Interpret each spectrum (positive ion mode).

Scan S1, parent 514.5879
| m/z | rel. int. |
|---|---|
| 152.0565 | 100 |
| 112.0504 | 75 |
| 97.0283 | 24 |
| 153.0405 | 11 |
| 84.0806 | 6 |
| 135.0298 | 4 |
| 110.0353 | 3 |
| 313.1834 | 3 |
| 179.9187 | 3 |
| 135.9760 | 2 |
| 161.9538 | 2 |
Small ions: 112.0504 C4H6N3O+, 97.0283 C5H5O2+, 84.0806 C5H10N+. No formula scored well. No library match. RT 3.0 min.

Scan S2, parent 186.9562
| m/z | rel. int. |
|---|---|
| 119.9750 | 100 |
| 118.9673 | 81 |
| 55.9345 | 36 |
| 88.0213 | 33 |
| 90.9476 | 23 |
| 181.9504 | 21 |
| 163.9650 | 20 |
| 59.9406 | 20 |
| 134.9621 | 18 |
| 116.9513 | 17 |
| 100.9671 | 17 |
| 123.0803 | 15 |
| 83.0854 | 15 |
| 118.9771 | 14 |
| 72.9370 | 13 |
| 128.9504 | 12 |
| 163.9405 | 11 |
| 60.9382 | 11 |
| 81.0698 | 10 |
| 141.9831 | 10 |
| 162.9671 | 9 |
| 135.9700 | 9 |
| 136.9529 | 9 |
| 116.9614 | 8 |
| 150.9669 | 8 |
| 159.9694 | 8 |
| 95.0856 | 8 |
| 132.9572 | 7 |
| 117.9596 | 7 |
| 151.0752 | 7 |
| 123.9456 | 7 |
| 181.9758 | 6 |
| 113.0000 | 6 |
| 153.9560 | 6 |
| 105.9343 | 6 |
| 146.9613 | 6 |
Likely inorganic or metal-containing ion. (p = 0.80). RT 3.8 min.

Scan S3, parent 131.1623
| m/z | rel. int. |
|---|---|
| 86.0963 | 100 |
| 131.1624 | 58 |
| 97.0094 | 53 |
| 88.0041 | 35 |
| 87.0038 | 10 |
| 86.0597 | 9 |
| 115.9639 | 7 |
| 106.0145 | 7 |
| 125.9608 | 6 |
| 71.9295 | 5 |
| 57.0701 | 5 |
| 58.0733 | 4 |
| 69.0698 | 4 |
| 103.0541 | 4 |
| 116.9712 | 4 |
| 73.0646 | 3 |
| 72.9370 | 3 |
No formula scored well. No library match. RT 3.8 min.

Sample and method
Sample origin: Mus musculus
Instrument: Q Exactive
Preparation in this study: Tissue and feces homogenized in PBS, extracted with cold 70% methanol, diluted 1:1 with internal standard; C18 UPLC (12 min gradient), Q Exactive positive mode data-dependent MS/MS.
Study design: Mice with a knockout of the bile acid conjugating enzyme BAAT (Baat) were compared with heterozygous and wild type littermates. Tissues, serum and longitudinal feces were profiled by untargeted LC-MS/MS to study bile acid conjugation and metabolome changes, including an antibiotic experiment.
This injection: extract: 70% methanol; material: gallbladder; genotype: wild type
Title: BAAT knockout mouse metabolome
Keywords: Mouse, bile acid, BAAT
